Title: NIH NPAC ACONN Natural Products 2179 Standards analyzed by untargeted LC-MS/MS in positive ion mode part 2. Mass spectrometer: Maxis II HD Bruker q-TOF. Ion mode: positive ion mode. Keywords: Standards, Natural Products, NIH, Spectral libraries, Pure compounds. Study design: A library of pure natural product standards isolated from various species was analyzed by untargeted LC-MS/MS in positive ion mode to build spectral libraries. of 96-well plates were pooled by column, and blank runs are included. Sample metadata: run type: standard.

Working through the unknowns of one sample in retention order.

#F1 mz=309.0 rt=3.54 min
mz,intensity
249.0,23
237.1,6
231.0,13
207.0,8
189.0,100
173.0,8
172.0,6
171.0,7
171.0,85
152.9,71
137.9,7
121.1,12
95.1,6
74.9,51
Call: Likely inorganic or metal-containing ion.

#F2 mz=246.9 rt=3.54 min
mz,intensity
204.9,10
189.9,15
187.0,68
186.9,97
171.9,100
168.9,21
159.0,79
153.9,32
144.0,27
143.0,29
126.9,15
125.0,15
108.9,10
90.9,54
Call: Likely inorganic or metal-containing ion. This scan alone may not settle the call.

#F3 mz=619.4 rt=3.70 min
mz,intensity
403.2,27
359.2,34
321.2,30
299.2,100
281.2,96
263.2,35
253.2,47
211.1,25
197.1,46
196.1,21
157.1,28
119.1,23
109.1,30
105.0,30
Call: Tentative composition C35H55O9+. This scan alone may not settle the call.
